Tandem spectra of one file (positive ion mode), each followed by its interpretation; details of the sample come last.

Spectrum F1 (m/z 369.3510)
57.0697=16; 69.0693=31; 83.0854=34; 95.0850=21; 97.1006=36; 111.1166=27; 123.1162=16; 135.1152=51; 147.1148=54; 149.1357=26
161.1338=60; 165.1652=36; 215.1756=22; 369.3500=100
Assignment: Best ion formula, uncertain: C27H45+. Retention time: 72.9 min.

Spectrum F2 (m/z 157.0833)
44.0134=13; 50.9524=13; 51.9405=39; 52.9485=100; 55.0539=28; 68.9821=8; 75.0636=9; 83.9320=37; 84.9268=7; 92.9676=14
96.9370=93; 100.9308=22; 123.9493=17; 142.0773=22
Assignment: Reads as inorganic or metal-containing ion. Retention time: 73.0 min.

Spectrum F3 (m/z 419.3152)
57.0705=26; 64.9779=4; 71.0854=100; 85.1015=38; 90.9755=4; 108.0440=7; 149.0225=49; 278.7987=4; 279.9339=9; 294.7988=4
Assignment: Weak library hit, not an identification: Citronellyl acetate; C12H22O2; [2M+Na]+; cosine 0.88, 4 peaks. Formula candidates: C26H43O4+ (score 0.79, explains 56%). The first would be C26H42O4 as [M+H]+. Assuming C26H43O4+: fragments: 149.0225 C8H5O3+, 85.1015 C6H13+, 71.0854 C5H11+, 57.0705 C4H9+. Retention time: 73.0 min.

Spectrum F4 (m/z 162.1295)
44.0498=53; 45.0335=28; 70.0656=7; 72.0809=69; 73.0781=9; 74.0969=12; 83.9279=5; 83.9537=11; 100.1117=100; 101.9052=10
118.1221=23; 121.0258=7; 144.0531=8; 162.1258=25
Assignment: Low-mass fragments fit 100.1117 C6H14N+, 72.0809 C4H10N+, 70.0656 C4H8N+, 44.0498 C2H6N+. Retention time: 73.1 min.

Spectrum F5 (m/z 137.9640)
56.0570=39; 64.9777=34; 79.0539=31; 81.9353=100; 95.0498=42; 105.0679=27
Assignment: No annotation. Retention time: 73.1 min.

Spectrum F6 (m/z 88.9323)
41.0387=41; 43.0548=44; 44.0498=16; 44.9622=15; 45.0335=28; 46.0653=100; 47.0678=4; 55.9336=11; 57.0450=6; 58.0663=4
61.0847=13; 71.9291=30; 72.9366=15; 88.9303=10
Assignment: Probably not a sample metabolite as such: iron adduct ion, FeHO2+. Retention time: 73.2 min.

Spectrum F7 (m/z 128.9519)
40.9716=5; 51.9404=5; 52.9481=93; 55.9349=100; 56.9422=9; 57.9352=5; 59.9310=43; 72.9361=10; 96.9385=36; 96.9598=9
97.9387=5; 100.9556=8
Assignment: Reads as inorganic or metal-containing ion. Retention time: 73.3 min.

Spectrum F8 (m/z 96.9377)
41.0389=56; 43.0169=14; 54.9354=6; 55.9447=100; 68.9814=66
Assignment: Reads as inorganic or metal-containing ion. Retention time: 73.3 min.

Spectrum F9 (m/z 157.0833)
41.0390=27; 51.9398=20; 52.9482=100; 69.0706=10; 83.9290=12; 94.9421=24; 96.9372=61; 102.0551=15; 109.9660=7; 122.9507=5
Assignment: Reads as inorganic or metal-containing ion. Retention time: 73.5 min.

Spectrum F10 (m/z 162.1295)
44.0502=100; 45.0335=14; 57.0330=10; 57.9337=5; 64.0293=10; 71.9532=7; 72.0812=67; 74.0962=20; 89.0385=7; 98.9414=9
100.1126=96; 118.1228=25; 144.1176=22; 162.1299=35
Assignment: Losses from the precursor: H2O to 144.1176. Low-mass fragments fit 89.0385 C7H5+, 74.0962 C4H12N+, 72.0812 C4H10N+, 44.0502 C2H6N+. Retention time: 73.7 min.

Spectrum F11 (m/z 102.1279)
41.0393=7 = C3H5+ (loss of C3H11N); 44.0500=9 = C2H6N+ (loss of C4H10); 46.0658=46 = C2H8N+ (loss of C4H8); 57.0695=4 = C4H9+ (loss of C2H7N); 58.0656=100 = C3H8N+ (loss of C3H8); 72.0809=18 = C4H10N+ (loss of C2H6); 74.0967=72 = C4H12N+ (loss of C2H4); 102.1278=49 = precursor
Assignment: [M+H]+ of C6H15N; a weak lead is Triethylamine, CCN(CC)CC or something close to it. Likely class: Organonitrogen compounds. Retention time: 73.8 min.
Candidates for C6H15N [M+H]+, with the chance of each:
- Triethylamine, CCN(CC)CC 0.48
- none of these 0.52

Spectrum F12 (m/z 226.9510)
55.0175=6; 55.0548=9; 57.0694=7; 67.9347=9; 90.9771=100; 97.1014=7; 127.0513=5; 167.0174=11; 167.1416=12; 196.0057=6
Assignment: Unassigned. Retention time: 73.9 min.

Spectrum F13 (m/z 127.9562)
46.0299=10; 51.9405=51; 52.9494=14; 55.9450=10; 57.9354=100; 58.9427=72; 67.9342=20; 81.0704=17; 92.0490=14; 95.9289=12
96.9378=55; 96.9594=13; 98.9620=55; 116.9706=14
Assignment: Reads as inorganic or metal-containing ion. Retention time: 73.9 min.

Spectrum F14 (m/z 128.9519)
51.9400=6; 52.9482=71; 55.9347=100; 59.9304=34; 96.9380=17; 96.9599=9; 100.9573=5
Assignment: Reads as inorganic or metal-containing ion. Retention time: 74.0 min.

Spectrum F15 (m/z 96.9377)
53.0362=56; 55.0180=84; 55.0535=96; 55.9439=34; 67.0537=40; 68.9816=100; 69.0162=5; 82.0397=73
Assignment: Unknown. Retention time: 74.0 min.

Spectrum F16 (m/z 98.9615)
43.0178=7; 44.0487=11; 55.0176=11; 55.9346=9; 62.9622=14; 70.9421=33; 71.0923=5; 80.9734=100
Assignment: Reads as inorganic or metal-containing ion. Retention time: 74.0 min.

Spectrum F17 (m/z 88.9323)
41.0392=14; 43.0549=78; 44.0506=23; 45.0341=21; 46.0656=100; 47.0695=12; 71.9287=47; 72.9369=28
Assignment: Probably not a sample metabolite as such: iron adduct ion, FeHO2+. Retention time: 74.1 min.

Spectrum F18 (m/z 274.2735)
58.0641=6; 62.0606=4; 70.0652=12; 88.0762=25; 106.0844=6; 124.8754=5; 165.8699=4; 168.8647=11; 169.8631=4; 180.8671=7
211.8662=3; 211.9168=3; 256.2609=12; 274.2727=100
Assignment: C16H36NO2+; most likely C16H35NO2 as [M+H]+. No structure assigned. Retention time: 74.3 min.

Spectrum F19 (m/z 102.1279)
41.0387=12 = C3H5+ (loss of C3H11N); 44.0503=19 = C2H6N+ (loss of C4H10); 46.0655=47 = C2H8N+ (loss of C4H8); 57.0705=13 = C4H9+ (loss of C2H7N); 57.9339=5; 58.0657=100 = C3H8N+ (loss of C3H8); 72.0809=21 = C4H10N+ (loss of C2H6); 74.0966=58 = C4H12N+ (loss of C2H4); 102.1270=71 = precursor
Assignment: [M+H]+ of C6H15N; a weak lead is Triethylamine, CCN(CC)CC or something close to it. Likely class: Organonitrogen compounds. Retention time: 74.3 min.
Candidates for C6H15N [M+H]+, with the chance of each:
- Triethylamine, CCN(CC)CC 0.48
- none of these 0.52

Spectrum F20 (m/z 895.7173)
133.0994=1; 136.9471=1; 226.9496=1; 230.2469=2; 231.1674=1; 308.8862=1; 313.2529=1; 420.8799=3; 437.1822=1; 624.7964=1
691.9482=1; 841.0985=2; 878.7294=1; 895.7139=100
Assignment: Best ion formula, uncertain: C55H100KO6+. This ion alone may not settle the call. Retention time: 74.4 min.

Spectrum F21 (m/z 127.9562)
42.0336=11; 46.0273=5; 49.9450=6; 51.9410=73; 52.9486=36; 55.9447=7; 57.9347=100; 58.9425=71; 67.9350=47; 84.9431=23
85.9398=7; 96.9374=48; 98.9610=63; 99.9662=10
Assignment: Reads as inorganic or metal-containing ion. Retention time: 74.5 min.

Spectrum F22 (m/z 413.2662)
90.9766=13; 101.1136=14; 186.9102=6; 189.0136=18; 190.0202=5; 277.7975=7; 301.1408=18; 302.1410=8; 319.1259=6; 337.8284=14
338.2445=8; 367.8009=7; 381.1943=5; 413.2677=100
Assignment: [M+Na]+ of C24H38O4; a weak lead is Diisooctyl phthalate, CC(C)CCCCCOC(=O)c1ccccc1C(=O)OCCCCCC(C)C or something close to it. Retention time: 74.6 min.

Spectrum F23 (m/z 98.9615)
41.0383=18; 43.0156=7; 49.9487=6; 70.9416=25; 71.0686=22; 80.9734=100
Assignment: Reads as inorganic or metal-containing ion. Retention time: 74.6 min.

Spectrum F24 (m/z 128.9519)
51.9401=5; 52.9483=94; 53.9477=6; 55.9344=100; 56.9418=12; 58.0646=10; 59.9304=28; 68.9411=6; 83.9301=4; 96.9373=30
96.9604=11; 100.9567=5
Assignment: Reads as inorganic or metal-containing ion. Retention time: 74.6 min.

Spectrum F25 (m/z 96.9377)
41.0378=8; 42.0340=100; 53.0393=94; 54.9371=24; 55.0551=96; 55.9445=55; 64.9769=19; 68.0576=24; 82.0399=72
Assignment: Not annotated. Retention time: 74.7 min.

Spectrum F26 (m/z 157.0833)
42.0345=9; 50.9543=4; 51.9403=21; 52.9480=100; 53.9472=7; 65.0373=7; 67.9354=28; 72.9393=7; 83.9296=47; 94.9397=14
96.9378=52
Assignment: Reads as inorganic or metal-containing ion. Retention time: 74.7 min.

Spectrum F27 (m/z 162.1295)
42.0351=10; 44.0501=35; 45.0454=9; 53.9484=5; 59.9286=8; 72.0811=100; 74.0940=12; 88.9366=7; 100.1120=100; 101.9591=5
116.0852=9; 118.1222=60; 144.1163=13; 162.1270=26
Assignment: Low-mass fragments fit 100.1120 C6H14N+, 72.0811 C4H10N+, 44.0501 C2H6N+. Retention time: 74.8 min.

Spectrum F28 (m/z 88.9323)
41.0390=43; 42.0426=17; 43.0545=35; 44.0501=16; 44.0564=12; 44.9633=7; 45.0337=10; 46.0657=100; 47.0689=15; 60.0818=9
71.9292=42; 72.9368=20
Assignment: Probably not a sample metabolite as such: iron adduct ion, FeHO2+. Retention time: 74.8 min.

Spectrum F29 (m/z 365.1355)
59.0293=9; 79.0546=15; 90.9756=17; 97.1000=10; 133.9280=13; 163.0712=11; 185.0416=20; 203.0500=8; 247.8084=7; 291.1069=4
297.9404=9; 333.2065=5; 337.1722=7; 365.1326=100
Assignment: Low-mass fragments fit 97.1000 C7H13+, 79.0546 C6H7+. Retention time: 75.0 min.

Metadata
Organism: Homo sapiens
Mass spectrometer: 6545 Q-TOF LC/MS
Project: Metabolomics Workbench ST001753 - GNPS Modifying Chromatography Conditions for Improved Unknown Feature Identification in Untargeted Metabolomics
Keywords: GNPS
MassIVE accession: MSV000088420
